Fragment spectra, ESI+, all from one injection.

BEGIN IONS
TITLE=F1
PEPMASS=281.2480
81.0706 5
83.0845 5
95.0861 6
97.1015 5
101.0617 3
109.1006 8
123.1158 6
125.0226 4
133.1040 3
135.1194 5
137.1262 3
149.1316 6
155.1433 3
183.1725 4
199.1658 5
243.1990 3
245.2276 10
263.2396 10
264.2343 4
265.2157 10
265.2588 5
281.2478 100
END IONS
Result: Composition C18H33O2+; not identified further. Eluted at 7.4 min.

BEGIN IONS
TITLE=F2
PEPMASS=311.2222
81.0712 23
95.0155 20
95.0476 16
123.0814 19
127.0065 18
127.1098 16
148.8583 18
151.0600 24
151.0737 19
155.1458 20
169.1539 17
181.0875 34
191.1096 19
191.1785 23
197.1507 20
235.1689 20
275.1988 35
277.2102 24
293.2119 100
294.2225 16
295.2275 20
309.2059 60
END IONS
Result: Ion C18H31O4+, likely [M+H]+ of C18H30O4; structure open. Eluted at 7.2 min.

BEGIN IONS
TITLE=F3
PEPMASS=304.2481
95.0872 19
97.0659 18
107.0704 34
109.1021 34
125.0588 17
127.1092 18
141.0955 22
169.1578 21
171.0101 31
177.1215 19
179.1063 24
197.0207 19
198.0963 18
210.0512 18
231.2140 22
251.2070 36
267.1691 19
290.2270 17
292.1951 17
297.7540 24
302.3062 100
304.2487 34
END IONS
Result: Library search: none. No confident formula. Small ions: 107.0704 C4H11O3+, 97.0659 C6H9O+. Eluted at 7.4 min.

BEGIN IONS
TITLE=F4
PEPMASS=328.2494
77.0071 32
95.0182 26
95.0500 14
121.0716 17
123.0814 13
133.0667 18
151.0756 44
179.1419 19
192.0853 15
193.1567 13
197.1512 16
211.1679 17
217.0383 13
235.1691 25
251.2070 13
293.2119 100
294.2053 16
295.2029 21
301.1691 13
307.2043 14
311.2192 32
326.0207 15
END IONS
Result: Tentative composition C18H34NO4+. Eluted at 7.4 min.

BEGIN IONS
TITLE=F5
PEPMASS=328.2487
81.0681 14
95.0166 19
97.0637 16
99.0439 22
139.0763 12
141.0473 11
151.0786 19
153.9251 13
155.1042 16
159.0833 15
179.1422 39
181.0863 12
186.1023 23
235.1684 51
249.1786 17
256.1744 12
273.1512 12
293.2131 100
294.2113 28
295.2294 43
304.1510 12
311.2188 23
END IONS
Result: Ion C18H34NO4+, likely [M+NH4]+ of C18H30O4; structure open. Eluted at 7.4 min.

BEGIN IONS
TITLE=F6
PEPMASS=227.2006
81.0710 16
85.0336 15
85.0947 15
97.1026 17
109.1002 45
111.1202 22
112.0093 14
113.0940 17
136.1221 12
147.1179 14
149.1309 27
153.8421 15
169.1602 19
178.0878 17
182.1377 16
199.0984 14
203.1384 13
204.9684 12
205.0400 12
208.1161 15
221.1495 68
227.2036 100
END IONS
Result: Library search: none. No confident formula. Small ions: 169.1602 C11H21O+, 97.1026 C7H13+, 81.0710 C6H9+. Eluted at 7.3 min.

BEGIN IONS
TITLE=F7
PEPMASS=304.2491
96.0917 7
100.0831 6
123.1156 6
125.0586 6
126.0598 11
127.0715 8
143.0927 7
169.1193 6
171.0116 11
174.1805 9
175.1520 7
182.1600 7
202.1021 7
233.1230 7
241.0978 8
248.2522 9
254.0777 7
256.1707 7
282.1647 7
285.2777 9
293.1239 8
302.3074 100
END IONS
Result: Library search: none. No confident formula. Eluted at 7.4 min.

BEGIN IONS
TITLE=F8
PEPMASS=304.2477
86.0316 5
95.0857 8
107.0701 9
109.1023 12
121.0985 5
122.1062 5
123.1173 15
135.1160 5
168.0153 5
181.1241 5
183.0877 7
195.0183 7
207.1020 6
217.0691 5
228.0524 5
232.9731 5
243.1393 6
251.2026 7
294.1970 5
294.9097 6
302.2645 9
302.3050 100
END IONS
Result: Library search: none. No confident formula. Small ions: 107.0701 C4H11O3+, 95.0857 C7H11+. Eluted at 7.4 min.

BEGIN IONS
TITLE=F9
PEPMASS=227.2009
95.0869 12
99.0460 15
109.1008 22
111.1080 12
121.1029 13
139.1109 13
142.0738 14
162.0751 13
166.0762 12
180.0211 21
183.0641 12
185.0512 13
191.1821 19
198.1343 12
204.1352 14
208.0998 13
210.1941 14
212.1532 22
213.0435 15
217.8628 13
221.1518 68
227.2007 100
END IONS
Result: Tentative composition C14H27O2+. Much of the strong signal is not assigned to this ion. Eluted at 7.4 min.

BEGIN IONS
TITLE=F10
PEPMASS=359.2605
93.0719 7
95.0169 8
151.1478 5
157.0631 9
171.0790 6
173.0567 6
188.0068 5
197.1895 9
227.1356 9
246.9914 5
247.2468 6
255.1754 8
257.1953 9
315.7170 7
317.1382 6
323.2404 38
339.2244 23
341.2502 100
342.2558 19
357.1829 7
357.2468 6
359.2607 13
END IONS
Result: Tentative composition C23H35O3+. Eluted at 7.5 min.
Fragment ions: 151.1478 C11H19+ | 197.1895 C13H25O+ (loss of C10H10O2) | 255.1754 C18H23O+ (loss of C5H12O2) | 341.2502 C23H33O2+ (loss of H2O) | 359.2607 precursor

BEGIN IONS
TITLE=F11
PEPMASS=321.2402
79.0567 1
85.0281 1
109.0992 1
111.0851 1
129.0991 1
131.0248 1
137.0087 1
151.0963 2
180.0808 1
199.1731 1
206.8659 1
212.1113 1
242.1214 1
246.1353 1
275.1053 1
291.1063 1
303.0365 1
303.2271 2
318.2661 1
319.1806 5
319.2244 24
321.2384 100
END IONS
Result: Tentative composition C18H34NaO3+. Another ion of the same compound would help confirm this. Eluted at 7.5 min.

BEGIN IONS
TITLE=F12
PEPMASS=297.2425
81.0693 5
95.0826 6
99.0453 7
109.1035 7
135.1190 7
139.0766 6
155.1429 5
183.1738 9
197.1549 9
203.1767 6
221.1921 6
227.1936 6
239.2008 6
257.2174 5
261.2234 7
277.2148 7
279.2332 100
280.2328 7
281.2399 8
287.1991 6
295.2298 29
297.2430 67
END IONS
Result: Ion C18H33O3+, likely [M+H]+ of C18H32O3; structure open. Eluted at 7.2 min.
Fragment ions: 81.0693 C6H9+ | 99.0453 C5H7O2+ (loss of C13H26O) | 139.0766 C8H11O2+ (loss of C10H22O) | 155.1429 C10H19O+ (loss of C8H14O2) | 183.1738 C12H23O+ (loss of C6H10O2) | 197.1549 C12H21O2+ (loss of C6H12O) | 221.1921 C15H25O+ (loss of C3H8O2) | 239.2008 C15H27O2+ (loss of C3H6O) | 261.2234 C18H29O+ (loss of 2 H2O) | 279.2332 C18H31O2+ (loss of H2O) | 297.2430 precursor

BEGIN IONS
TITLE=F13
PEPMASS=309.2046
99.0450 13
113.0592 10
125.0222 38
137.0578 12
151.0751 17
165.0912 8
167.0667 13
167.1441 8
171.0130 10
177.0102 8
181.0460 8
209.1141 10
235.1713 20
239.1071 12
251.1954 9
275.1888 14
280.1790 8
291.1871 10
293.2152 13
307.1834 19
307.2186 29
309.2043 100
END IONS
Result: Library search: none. No confident formula. Small ions: 167.1441 C11H19O+, 99.0450 C5H7O2+. Eluted at 7.5 min.

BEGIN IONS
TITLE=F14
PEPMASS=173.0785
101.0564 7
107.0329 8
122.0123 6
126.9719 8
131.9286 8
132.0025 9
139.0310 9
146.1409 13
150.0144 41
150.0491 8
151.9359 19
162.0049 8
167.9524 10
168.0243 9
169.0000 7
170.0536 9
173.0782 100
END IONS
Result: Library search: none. No confident formula. Small ions: 107.0329 C3H7O4+. Eluted at 7.4 min.

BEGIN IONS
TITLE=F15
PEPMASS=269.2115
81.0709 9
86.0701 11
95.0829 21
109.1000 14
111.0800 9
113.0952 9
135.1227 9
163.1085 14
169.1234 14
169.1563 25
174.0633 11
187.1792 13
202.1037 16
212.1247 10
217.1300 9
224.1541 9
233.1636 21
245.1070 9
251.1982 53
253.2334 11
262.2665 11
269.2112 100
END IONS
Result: Tentative composition C16H29O3+. Eluted at 7.5 min.

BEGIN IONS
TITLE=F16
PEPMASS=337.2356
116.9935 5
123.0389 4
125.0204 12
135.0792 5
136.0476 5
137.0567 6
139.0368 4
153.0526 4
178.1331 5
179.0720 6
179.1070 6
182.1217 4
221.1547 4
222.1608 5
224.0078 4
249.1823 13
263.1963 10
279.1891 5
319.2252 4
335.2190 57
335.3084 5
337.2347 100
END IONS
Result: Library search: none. No confident formula. Eluted at 7.5 min.

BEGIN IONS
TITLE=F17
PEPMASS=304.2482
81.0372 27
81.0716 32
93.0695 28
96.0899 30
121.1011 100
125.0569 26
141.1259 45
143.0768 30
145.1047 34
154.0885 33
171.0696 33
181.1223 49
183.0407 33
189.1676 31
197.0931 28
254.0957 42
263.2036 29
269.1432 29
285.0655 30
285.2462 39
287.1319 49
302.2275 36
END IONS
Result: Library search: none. No confident formula. Eluted at 7.3 min.

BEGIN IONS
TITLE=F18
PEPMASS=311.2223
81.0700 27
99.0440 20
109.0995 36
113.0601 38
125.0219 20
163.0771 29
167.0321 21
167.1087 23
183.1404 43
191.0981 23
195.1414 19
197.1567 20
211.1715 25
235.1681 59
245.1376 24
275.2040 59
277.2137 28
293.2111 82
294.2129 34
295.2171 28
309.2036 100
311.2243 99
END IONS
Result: Tentative composition C18H31O4+. A better scan would help confirm this. Eluted at 7.3 min.

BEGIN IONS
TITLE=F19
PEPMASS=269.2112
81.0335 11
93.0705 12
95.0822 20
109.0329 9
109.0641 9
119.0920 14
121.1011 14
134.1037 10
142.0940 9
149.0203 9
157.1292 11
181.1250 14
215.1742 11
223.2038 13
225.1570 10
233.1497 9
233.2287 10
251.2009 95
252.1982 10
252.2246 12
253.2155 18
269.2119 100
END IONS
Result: Composition C16H29O3+; not identified further. Eluted at 7.3 min.

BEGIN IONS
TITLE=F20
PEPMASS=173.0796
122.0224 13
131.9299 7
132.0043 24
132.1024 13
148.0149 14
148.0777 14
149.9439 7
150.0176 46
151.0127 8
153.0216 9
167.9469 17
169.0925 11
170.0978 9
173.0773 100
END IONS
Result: Tentative composition C6H14NaO4+. The call may need more than this one scan. Much of the strong signal is not assigned to this ion. Eluted at 7.3 min.

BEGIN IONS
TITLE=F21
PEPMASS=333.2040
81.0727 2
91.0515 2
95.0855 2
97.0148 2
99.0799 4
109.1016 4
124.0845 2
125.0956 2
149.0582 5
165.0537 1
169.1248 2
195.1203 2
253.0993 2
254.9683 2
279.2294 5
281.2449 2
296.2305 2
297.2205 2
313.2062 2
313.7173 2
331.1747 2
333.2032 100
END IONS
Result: Tentative composition C18H30NaO4+. Another ion of the same compound would help confirm this. Eluted at 7.3 min.

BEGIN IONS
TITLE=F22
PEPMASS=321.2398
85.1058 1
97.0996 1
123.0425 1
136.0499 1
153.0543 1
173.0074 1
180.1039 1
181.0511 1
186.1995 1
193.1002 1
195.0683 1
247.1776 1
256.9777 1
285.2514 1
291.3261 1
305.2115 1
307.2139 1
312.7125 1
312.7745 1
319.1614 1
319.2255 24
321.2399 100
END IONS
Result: Composition C18H34NaO3+; not identified further. Another ion of the same compound would help confirm this. Eluted at 7.5 min.

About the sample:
MS platform: maXis
Study design: Metabolomics of a mouse model of autism induced by maternal immune stimulation (poly I:C) in pregnant mice, with offspring or dams carrying or not Streptococcus colonization. Many tissues and biofluids (feces, brain, liver, placenta, intestine, serum, urine) were sampled.
Run type: blank
Data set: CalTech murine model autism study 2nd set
